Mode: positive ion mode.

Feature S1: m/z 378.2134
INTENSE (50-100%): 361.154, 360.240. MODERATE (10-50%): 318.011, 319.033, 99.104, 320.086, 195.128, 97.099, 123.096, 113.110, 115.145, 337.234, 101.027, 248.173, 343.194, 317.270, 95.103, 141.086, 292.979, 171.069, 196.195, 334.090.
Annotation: Unknown. RT 463 s.

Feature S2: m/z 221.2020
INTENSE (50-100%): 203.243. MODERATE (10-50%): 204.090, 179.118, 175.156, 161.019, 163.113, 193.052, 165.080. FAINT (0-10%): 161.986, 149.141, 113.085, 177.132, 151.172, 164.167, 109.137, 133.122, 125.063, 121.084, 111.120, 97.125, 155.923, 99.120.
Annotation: No confident match or formula. RT 1128 s.

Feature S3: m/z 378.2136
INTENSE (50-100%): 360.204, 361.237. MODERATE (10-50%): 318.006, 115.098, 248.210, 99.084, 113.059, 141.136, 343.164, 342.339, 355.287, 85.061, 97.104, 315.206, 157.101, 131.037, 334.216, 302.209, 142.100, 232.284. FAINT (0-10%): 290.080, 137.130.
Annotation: Mass differences fit H2O to 360.204. By mass alone: 157.101 C12H13+. RT 379 s.

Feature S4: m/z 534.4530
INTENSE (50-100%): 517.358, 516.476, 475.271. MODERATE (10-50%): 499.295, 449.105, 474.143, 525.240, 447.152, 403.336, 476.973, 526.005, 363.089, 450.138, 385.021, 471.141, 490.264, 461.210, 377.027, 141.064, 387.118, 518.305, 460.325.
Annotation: Composition C33H60NO4+; not identified further. A better scan would help confirm this. Much of the strong signal is not assigned to this ion. RT 950 s.

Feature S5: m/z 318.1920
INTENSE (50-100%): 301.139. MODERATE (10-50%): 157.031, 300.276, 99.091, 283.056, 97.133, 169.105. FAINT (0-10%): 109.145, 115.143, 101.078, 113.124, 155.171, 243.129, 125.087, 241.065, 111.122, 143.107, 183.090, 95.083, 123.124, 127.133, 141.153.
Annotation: Composition C15H28NO6+; not identified further. A better scan would help confirm this. Much of the strong signal is not assigned to this ion. RT 143 s.

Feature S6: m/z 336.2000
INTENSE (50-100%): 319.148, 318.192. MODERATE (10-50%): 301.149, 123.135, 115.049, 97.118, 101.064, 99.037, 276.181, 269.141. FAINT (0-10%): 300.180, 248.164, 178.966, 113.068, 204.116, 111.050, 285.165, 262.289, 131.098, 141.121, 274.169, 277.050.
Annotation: Mass differences fit C2H4O2 to 276.181. By mass alone: 115.049 C4H7N2O2+. RT 229 s.

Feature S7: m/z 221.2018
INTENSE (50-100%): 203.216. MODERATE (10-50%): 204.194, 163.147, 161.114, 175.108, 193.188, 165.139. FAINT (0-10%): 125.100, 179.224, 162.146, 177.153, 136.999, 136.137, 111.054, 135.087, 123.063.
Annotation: Mass differences fit C4H8 to 165.139. By mass alone: 165.139 C10H17N2+. RT 913 s.

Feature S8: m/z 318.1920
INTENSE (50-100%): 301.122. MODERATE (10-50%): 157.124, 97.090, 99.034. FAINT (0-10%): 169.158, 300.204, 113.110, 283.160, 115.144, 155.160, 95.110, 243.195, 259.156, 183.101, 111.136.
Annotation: Composition C15H28NO6+; not identified further. A better scan would help confirm this. Much of the strong signal is not assigned to this ion. RT 380 s.

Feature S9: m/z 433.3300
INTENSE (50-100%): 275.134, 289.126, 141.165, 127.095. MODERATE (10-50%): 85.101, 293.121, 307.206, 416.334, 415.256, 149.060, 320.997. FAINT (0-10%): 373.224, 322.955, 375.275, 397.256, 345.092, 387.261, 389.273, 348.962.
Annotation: By mass alone: 141.165 C10H21+, 85.101 C6H13+. RT 1164 s.

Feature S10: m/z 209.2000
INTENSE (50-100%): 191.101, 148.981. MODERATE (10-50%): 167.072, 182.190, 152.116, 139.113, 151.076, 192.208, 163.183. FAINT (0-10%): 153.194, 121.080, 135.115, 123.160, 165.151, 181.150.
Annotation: Mass differences fit HCN to 182.190. RT 960 s.

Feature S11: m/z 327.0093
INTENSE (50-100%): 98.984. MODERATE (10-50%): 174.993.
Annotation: Ion formula probably C9H19Cl3O4P+. Estimated probability 0.80. RT 232 s.
Chance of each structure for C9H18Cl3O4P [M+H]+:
- Tris(2-chloropropyl) phosphate, CC(Cl)COP(=O)(OCC(C)Cl)OCC(C)Cl 0.39
- Tris(1-chloro-2-propyl)phosphate, CC(CCl)OP(=O)(OC(C)CCl)OC(C)CCl 0.17
- bis(1-chloropropan-2-yl) 2-chloropropyl phosphate, CC(Cl)COP(=O)(OC(C)CCl)OC(C)CCl 0.06
- 1-chloropropan-2-yl bis(2-chloropropyl) phosphate, CC(Cl)COP(=O)(OCC(C)Cl)OC(C)CCl 0.04
- Tris(3-chloropropyl) phosphate, O=P(OCCCCl)(OCCCCl)OCCCCl 0.04
- not listed 0.30

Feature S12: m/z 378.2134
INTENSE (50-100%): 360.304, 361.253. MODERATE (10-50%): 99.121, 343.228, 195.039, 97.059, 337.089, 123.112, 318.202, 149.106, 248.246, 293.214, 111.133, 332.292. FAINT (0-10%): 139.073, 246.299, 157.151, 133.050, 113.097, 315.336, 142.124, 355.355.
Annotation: By mass alone: 142.124 C8H16NO+, 113.097 C7H13O+. RT 414 s.

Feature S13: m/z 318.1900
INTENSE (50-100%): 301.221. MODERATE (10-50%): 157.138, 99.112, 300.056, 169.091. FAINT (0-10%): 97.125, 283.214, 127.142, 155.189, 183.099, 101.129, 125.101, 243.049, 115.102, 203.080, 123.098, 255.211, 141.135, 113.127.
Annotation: Composition C15H28NO6+; not identified further. A better scan would help confirm this. Much of the strong signal is not assigned to this ion. RT 586 s.

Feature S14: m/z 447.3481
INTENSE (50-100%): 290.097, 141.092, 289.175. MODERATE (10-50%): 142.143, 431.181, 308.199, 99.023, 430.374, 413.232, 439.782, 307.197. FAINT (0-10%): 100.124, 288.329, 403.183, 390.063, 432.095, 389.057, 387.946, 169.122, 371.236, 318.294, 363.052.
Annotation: Ion formula probably C28H47O4+. Much of the strong signal is not assigned to this ion. RT 430 s.

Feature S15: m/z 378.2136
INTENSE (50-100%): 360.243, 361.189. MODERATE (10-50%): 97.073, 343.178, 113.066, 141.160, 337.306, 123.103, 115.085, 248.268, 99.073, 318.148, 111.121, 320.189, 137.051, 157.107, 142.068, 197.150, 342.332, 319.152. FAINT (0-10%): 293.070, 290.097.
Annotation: Mass differences fit NH3 to 361.189, H2O + NH3 to 343.178. RT 322 s.

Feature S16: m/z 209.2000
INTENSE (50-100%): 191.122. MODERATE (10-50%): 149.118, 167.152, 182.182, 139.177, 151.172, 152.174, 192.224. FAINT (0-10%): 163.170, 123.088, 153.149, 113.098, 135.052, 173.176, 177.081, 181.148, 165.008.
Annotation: Mass differences fit C3H6 to 167.152. RT 329 s.

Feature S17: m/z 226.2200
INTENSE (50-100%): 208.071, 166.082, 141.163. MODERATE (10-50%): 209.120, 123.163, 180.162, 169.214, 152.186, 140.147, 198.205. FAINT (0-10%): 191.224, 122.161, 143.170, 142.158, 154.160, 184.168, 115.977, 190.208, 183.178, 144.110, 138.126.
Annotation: No confident match or formula. RT 574 s.

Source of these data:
Mass spectrometer: LTQ Velos ETD
Study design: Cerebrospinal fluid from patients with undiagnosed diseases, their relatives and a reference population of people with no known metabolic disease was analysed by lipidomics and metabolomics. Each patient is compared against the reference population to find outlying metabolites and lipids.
Run type: blank
Method: LC-MS/MS lipidomics, positive mode
Title: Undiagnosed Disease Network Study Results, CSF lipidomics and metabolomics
